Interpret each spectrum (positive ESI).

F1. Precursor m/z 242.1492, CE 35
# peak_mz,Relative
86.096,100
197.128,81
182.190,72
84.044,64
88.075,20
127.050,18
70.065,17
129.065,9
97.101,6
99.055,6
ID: Ion formula probably C11H20N3O3+. The spectrum may be mixed. It comes off at 3.1 min.
Candidates for C11H19N3O3 [M+H]+, with the chance of each: 0.35 CC(C)CC1NC(=O)C(CCC(N)=O)NC1=O; 0.65 other
Annotated peaks: m/z 197.128 C10H17N2O2+ (loss of CH3NO); m/z 129.065 C5H9N2O2+ (loss of C6H11NO); m/z 127.050 C5H7N2O2+ (loss of C6H13NO); m/z 99.055 C4H7N2O+ (loss of C7H13NO2); m/z 97.101 C7H13+ (loss of C4H7N3O3); m/z 88.075 C4H10NO+ (loss of C7H10N2O2); m/z 86.096 C5H12N+ (loss of C6H8N2O3); m/z 84.044 C4H6NO+ (loss of C7H14N2O2); m/z 70.065 C4H8N+ (loss of C7H12N2O3)

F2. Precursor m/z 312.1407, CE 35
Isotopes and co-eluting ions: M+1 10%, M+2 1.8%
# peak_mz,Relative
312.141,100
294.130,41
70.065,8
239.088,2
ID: Mass differences fit H2O to 294.130. Ranked ion formulas (unconfirmed): C13H23NNaO6+ (71% of fragment height); C19H22NOS+ (61% of fragment height). Top candidate: [M+Na]+ of C13H23NO6. If C13H23NNaO6+: fragments: 294.130 C13H21NNaO5+, 239.088 C10H16NaO5+, 70.065 C4H8N+. It comes off at 3.0 min.

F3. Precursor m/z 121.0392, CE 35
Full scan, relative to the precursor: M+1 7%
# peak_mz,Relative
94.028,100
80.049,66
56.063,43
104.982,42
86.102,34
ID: Likely formula C6H4N2O ([M+H]+, ion C6H5N2O+). Much of the strong signal is not assigned to this ion. It comes off at 2.9 min.

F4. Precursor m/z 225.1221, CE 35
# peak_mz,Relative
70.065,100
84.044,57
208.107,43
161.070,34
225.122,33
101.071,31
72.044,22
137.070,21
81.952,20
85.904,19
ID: Composition C11H17N2O3+; not identified further. This scan alone may not settle the call. The spectrum may be mixed. It comes off at 2.9 min.
Annotated peaks: m/z 225.122 C11H17N2O3+ precursor; m/z 161.070 C9H9N2O+ (loss of C2H8O2); m/z 137.070 C7H9N2O+ (loss of C4H8O2); m/z 101.071 C4H9N2O+ (loss of C7H8O2); m/z 84.044 C4H6NO+ (loss of C7H11NO2); m/z 72.044 C3H6NO+ (loss of C8H11NO2); m/z 70.065 C4H8N+ (loss of C7H9NO3)

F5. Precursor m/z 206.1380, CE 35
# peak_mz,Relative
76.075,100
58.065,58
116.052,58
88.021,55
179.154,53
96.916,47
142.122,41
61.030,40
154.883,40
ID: [M+H]+ of C9H19NO4; best candidate, uncertain: Dexpanthenol, CC(C)(CO)C(O)C(=O)NCCCO. Much of the strong signal is not assigned to this ion. It comes off at 3.0 min.

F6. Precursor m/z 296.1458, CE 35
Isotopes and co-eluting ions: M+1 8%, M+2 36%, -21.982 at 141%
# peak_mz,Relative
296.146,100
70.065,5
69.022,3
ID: Ion formula probably C13H23NNaO5+. Another ion of the same compound would help confirm this. It comes off at 2.7 min.
Annotated peaks: m/z 296.146 C13H23NNaO5+ precursor; m/z 70.065 C4H8N+

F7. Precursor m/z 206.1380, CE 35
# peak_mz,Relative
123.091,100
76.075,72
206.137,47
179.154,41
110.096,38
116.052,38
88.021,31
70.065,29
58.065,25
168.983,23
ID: Composition C9H20NO4+; not identified further. Much of the strong signal is not assigned to this ion. The spectrum may be mixed. It comes off at 2.9 min.

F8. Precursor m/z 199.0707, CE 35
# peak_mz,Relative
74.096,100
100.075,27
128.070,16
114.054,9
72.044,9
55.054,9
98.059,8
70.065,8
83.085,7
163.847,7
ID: Composition C8H11N2O4+; not identified further. This scan alone may not settle the call. Much of the strong signal is not assigned to this ion. The spectrum may be mixed. It comes off at 3.0 min.

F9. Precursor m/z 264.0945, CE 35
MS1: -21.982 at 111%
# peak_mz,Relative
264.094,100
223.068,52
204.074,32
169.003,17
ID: Likely formula C10H15N3O4 ([M+Na]+, ion C10H15N3NaO4+). It comes off at 2.8 min.
Annotated peaks: m/z 264.094 C10H15N3NaO4+ precursor; m/z 223.068 C8H12N2NaO4+ (loss of C2H3N); m/z 204.074 C8H11N3NaO2+ (loss of C2H4O2)

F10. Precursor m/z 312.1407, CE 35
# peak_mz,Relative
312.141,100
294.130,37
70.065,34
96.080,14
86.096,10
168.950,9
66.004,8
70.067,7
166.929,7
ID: Mass differences fit H2O to 294.130. Ranked ion formulas (unconfirmed): C13H23NNaO6+ (63% of fragment height); C19H22NOS+ (63% of fragment height). Top candidate: [M+Na]+ of C13H23NO6. If C13H23NNaO6+: peaks explained: 294.130 C13H21NNaO5+, 96.080 C6H10N+, 86.096 C5H12N+, 70.065 C4H8N+. It comes off at 3.1 min.

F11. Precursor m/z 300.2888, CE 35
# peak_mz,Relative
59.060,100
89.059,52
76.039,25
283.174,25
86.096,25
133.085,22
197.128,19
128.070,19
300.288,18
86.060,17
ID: Composition C18H38NO2+; not identified further. This scan alone may not settle the call. The spectrum may be mixed. It comes off at 2.7 min.

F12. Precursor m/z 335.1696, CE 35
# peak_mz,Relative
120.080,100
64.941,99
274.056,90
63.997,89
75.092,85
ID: Ion formula probably C16H23N4O4+. This scan alone may not settle the call. It comes off at 2.7 min.

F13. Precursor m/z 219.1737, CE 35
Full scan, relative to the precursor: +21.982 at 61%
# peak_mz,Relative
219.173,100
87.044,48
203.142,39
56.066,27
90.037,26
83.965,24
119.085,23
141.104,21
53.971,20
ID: Composition C15H23O+; not identified further. This scan alone may not settle the call. Much of the strong signal is not assigned to this ion. It comes off at 2.7 min.

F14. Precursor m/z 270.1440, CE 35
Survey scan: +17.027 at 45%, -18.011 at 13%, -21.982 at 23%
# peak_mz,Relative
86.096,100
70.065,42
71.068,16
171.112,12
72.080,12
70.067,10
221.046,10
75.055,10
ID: Ion formula probably C12H20N3O4+. It comes off at 3.2 min.
Annotated peaks: m/z 171.112 C8H15N2O2+ (loss of C4H5NO2); m/z 86.096 C5H12N+ (loss of C7H8N2O4); m/z 75.055 C2H7N2O+ (loss of C10H13NO3); m/z 72.080 C4H10N+ (loss of C8H10N2O4); m/z 70.065 C4H8N+

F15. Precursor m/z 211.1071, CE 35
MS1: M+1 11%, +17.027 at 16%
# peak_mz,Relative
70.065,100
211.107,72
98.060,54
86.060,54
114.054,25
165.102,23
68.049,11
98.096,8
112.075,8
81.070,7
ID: [M+H]+ of C10H14N2O3; a weak lead is Cyclic-Pro-hyp, O=C1C2CC(O)CN2C(=O)C2CCCN12 or something close to it. Likely class: Carboxylic acids and derivatives. It comes off at 3.2 min.
Candidates for C10H14N2O3 [M+H]+, with the chance of each: 0.58 Cyclic-Pro-hyp, O=C1C2CC(O)CN2C(=O)C2CCCN12; 0.42 other
Annotated peaks: m/z 211.107 C10H15N2O3+ precursor; m/z 165.102 C9H13N2O+ (loss of CH2O2); m/z 114.054 C5H8NO2+ (loss of C5H7NO); m/z 112.075 C6H10NO+ (loss of C4H5NO2); m/z 98.096 C6H12N+ (loss of C4H3NO3); m/z 98.060 C5H8NO+ (loss of C5H7NO2); m/z 86.060 C4H8NO+ (loss of C6H7NO2); m/z 81.070 C6H9+ (loss of C4H6N2O3); m/z 70.065 C4H8N+ (loss of C6H7NO3); m/z 68.049 C4H6N+ (loss of C6H9NO3)

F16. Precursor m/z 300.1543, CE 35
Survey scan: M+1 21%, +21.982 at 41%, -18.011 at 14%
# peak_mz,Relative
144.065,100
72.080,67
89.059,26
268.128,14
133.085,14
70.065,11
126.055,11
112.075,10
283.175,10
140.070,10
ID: Likely formula C13H21N3O5 ([M+H]+, ion C13H22N3O5+). It comes off at 3.0 min.
Annotated peaks: m/z 268.128 C12H18N3O4+ (loss of CH4O); m/z 144.065 C6H10NO3+ (loss of C7H12N2O2); m/z 140.070 C7H10NO2+ (loss of C6H12N2O3); m/z 133.085 C6H13O3+ (loss of C7H9N3O2); m/z 126.055 C6H8NO2+ (loss of C7H14N2O3); m/z 112.075 C6H10NO+ (loss of C7H12N2O4); m/z 89.059 C4H9O2+; m/z 72.080 C4H10N+; m/z 70.065 C4H8N+

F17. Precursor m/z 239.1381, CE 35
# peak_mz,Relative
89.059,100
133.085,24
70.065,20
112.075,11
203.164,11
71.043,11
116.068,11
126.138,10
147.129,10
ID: Ion formula probably C12H19N2O3+. It comes off at 2.8 min.
Annotated peaks: m/z 112.075 C6H10NO+ (loss of C6H9NO2); m/z 70.065 C4H8N+ (loss of C8H11NO3)

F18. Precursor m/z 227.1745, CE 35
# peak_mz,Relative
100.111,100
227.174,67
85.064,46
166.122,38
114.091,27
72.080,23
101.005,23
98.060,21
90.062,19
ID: Ion formula probably C12H23N2O2+. The spectrum may be mixed. It comes off at 2.9 min.
Candidates for C12H22N2O2 [M+H]+, with the chance of each: 0.15 1,8-diazacyclotetradecane-2,7-dione, O=C1CCCCC(=O)NCCCCCCN1; 0.85 other
Annotated peaks: m/z 227.174 C12H23N2O2+ precursor; m/z 166.122 C10H16NO+ (loss of C2H7NO); m/z 114.091 C6H12NO+ (loss of C6H11NO); m/z 100.111 C6H14N+ (loss of C6H9NO2); m/z 98.060 C5H8NO+ (loss of C7H15NO); m/z 85.064 C5H9O+ (loss of C7H14N2O); m/z 72.080 C4H10N+ (loss of C8H13NO2)

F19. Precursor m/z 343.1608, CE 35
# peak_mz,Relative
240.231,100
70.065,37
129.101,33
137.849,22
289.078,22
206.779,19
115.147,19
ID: No annotation. The spectrum may be mixed. It comes off at 3.2 min.

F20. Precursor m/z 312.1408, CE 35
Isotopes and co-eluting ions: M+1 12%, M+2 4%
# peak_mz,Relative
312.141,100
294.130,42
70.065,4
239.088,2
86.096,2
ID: Mass differences fit H2O to 294.130. Ranked ion formulas (unconfirmed): C13H23NNaO6+ (91% of fragment height); C19H22NOS+ (91% of fragment height). Top candidate: [M+Na]+ of C13H23NO6. If C13H23NNaO6+: fragment formulas: 294.130 C13H21NNaO5+, 239.088 C10H16NaO5+, 86.096 C5H12N+, 70.065 C4H8N+. It comes off at 3.1 min.

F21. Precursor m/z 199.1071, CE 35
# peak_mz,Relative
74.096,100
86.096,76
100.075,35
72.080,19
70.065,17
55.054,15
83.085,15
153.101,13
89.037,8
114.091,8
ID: Likely formula C9H14N2O3 ([M+H]+, ion C9H15N2O3+). The spectrum may be mixed. It comes off at 2.8 min.
Annotated peaks: m/z 153.101 C8H13N2O+ (loss of CH2O2); m/z 114.091 C6H12NO+ (loss of C3H3NO2); m/z 100.075 C5H10NO+ (loss of C4H5NO2); m/z 89.037 C7H5+ (loss of C2H10N2O3); m/z 86.096 C5H12N+ (loss of C4H3NO3); m/z 83.085 C6H11+ (loss of C3H4N2O3); m/z 74.096 C4H12N+ (loss of C5H3NO3); m/z 72.080 C4H10N+ (loss of C5H5NO3); m/z 70.065 C4H8N+ (loss of C5H7NO3); m/z 55.054 C4H7+ (loss of C5H8N2O3)

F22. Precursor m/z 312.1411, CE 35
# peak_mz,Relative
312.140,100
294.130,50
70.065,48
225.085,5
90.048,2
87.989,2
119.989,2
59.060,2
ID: Mass differences fit H2O to 294.130. Ranked ion formulas (unconfirmed): C19H22NOS+ (62% of fragment height); C13H23NNaO6+ (62% of fragment height). It comes off at 2.9 min.

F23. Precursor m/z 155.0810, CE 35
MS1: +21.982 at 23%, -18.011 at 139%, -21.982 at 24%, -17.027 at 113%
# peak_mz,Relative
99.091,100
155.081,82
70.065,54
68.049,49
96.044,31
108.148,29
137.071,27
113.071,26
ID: [M+H]+ of C7H10N2O2; a weak lead is Cyclo-prolylglycine, O=C1NCC(=O)N2CCCC12 or something close to it. It comes off at 3.1 min.
Candidates for C7H10N2O2 [M+H]+, with the chance of each: 0.53 Cyclo-prolylglycine, O=C1NCC(=O)N2CCCC12; 0.05 3-propan-2-ylidenepiperazine-2,5-dione, CC(C)=C1NC(=O)CNC1=O; 0.42 other
Annotated peaks: m/z 155.081 C7H11N2O2+ precursor; m/z 137.071 C7H9N2O+ (loss of H2O); m/z 113.071 C5H9N2O+ (loss of C2H2O); m/z 99.091 C5H11N2+ (loss of C2O2); m/z 96.044 C5H6NO+ (loss of C2H5NO); m/z 70.065 C4H8N+ (loss of C3H3NO2); m/z 68.049 C4H6N+ (loss of C3H5NO2)

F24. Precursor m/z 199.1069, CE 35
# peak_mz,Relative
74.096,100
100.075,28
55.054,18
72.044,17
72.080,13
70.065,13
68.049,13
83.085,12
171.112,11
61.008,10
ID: Likely formula C9H14N2O3 ([M+H]+, ion C9H15N2O3+). The spectrum may be mixed. It comes off at 3.0 min.
Annotated peaks: m/z 171.112 C8H15N2O2+ (loss of CO); m/z 100.075 C5H10NO+ (loss of C4H5NO2); m/z 83.085 C6H11+ (loss of C3H4N2O3); m/z 74.096 C4H12N+ (loss of C5H3NO3); m/z 72.080 C4H10N+ (loss of C5H5NO3); m/z 72.044 C3H6NO+ (loss of C6H9NO2); m/z 70.065 C4H8N+ (loss of C5H7NO3); m/z 68.049 C4H6N+ (loss of C5H9NO3); m/z 55.054 C4H7+ (loss of C5H8N2O3)

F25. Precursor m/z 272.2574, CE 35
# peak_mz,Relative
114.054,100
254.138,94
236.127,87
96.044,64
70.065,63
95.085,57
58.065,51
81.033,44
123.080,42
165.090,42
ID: Composition C16H34NO2+; not identified further. This scan alone may not settle the call. The spectrum may be mixed. It comes off at 2.8 min.

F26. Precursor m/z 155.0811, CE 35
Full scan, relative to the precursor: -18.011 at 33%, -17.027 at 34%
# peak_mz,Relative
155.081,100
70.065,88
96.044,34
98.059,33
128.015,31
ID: Likely formula C7H10N2O2 ([M+H]+, ion C7H11N2O2+). It comes off at 3.0 min.
Candidates for C7H10N2O2 [M+H]+, with the chance of each: 0.24 Cyclo-prolylglycine, O=C1NCC(=O)N2CCCC12; 0.16 1,3-Dimethylthymine, Cc1cn(C)c(=O)n(C)c1=O; 0.60 other
Annotated peaks: m/z 155.081 C7H11N2O2+ precursor; m/z 98.059 C5H8NO+ (loss of C2H3NO); m/z 96.044 C5H6NO+ (loss of C2H5NO); m/z 70.065 C4H8N+ (loss of C3H3NO2)

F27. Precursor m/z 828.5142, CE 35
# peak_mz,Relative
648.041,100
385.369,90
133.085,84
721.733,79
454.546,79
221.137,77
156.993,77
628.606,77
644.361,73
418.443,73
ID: Ion formula probably C36H78NO19+. This scan alone may not settle the call. Much of the strong signal is not assigned to this ion. It comes off at 2.9 min.

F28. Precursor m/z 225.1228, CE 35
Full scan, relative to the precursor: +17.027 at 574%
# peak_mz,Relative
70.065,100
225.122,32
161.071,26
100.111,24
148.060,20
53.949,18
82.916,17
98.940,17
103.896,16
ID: Ion formula probably C11H17N2O3+. It comes off at 2.8 min.
Annotated peaks: m/z 225.122 C11H17N2O3+ precursor; m/z 161.071 C9H9N2O+ (loss of C2H8O2); m/z 100.111 C6H14N+ (loss of C5H3NO3); m/z 70.065 C4H8N+ (loss of C7H9NO3)

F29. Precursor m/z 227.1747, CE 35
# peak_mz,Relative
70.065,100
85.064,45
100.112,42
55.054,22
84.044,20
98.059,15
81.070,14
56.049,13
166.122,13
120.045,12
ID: Likely formula C12H22N2O2 ([M+H]+, ion C12H23N2O2+). The spectrum may be mixed. It comes off at 2.9 min.
Annotated peaks: m/z 166.122 C10H16NO+ (loss of C2H7NO); m/z 100.112 C6H14N+ (loss of C6H9NO2); m/z 98.059 C5H8NO+ (loss of C7H15NO); m/z 85.064 C5H9O+ (loss of C7H14N2O); m/z 84.044 C4H6NO+ (loss of C8H17NO); m/z 81.070 C6H9+ (loss of C6H14N2O2); m/z 70.065 C4H8N+ (loss of C8H15NO2); m/z 56.049 C3H6N+ (loss of C9H17NO2); m/z 55.054 C4H7+ (loss of C8H16N2O2)

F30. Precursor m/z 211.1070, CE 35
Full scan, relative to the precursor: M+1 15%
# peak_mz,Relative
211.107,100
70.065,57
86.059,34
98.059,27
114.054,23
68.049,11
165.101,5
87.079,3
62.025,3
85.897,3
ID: [M+H]+ of C10H14N2O3; a weak lead is Cyclic-Pro-hyp, O=C1C2CC(O)CN2C(=O)C2CCCN12 or something close to it. Likely class: Carboxylic acids and derivatives. It comes off at 3.1 min.
Candidates for C10H14N2O3 [M+H]+, with the chance of each: 0.59 Cyclic-Pro-hyp, O=C1C2CC(O)CN2C(=O)C2CCCN12; 0.41 other
Annotated peaks: m/z 211.107 C10H15N2O3+ precursor; m/z 165.101 C9H13N2O+ (loss of CH2O2); m/z 114.054 C5H8NO2+ (loss of C5H7NO); m/z 98.059 C5H8NO+ (loss of C5H7NO2); m/z 87.079 C5H11O+ (loss of C5H4N2O2); m/z 86.059 C4H8NO+ (loss of C6H7NO2); m/z 70.065 C4H8N+ (loss of C6H7NO3); m/z 68.049 C4H6N+ (loss of C6H9NO3)

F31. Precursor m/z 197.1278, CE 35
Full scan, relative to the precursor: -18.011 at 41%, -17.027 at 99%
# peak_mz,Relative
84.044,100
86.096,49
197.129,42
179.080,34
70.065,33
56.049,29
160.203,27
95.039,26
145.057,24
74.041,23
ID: [M+H]+ of C10H16N2O2; best candidate, uncertain: Fasoracetam, O=C1CCC(C(=O)N2CCCCC2)N1. It comes off at 3.2 min.
Candidates, with the chance of each: 0.65 Fasoracetam, O=C1CCC(C(=O)N2CCCCC2)N1 as [M+H]+; 0.14 4-amino-5-oxo-5-piperidin-1-ylpentanoic acid, NC(CCC(=O)O)C(=O)N1CCCCC1 as [M+H-H2O]+; 0.21 other
Annotated peaks: m/z 197.129 C10H17N2O2+ precursor; m/z 86.096 C5H12N+ (loss of C5H5NO2); m/z 84.044 C4H6NO+ (loss of C6H11NO); m/z 70.065 C4H8N+ (loss of C6H9NO2); m/z 56.049 C3H6N+ (loss of C7H11NO2)

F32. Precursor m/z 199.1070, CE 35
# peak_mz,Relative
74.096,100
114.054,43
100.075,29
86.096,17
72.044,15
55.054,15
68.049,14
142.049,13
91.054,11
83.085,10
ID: Likely formula C9H14N2O3 ([M+H]+, ion C9H15N2O3+). Likely class: Carboxylic acids and derivatives. The spectrum may be mixed. It comes off at 2.9 min.
Annotated peaks: m/z 142.049 C6H8NO3+ (loss of C3H7N); m/z 114.054 C5H8NO2+ (loss of C4H7NO); m/z 100.075 C5H10NO+ (loss of C4H5NO2); m/z 91.054 C7H7+ (loss of C2H8N2O3); m/z 86.096 C5H12N+ (loss of C4H3NO3); m/z 83.085 C6H11+ (loss of C3H4N2O3); m/z 74.096 C4H12N+ (loss of C5H3NO3); m/z 72.044 C3H6NO+ (loss of C6H9NO2); m/z 68.049 C4H6N+ (loss of C5H9NO3); m/z 55.054 C4H7+ (loss of C5H8N2O3)

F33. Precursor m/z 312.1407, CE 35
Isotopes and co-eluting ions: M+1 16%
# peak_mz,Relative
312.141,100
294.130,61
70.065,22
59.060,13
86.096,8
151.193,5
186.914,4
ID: Mass differences fit H2O to 294.130. Ranked ion formulas (unconfirmed): C13H23NNaO6+ (66% of fragment height); C19H22NOS+ (66% of fragment height). Top candidate: [M+Na]+ of C13H23NO6. If C13H23NNaO6+: fragment formulas: 294.130 C13H21NNaO5+, 86.096 C5H12N+, 70.065 C4H8N+. It comes off at 2.9 min.

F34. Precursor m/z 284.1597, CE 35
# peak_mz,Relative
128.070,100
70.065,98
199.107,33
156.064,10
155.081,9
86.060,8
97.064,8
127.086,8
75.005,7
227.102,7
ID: Ion formula probably C13H22N3O4+. The spectrum may be mixed. It comes off at 3.1 min.
Annotated peaks: m/z 227.102 C10H15N2O4+ (loss of C3H7N); m/z 199.107 C9H15N2O3+ (loss of C4H7NO); m/z 156.064 C7H10NO3+ (loss of C6H12N2O); m/z 155.081 C7H11N2O2+ (loss of C6H11NO2); m/z 128.070 C6H10NO2+ (loss of C7H12N2O2); m/z 127.086 C6H11N2O+ (loss of C7H11NO3); m/z 97.064 C6H9O+ (loss of C7H13N3O3); m/z 86.060 C4H8NO+ (loss of C9H14N2O3); m/z 70.065 C4H8N+

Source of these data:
Organism: Homo sapiens
Acquired on: Obitrap ID-X Tribrid
Study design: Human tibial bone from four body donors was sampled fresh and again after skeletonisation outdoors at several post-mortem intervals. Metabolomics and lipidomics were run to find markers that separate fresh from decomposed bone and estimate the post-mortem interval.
Run details: method: HILIC, positive ESI, metabolomics; time: 834 days post-mortem; clinical group: deceased body donor; material: tibial bone; decomposition stage: Skeletonised
Data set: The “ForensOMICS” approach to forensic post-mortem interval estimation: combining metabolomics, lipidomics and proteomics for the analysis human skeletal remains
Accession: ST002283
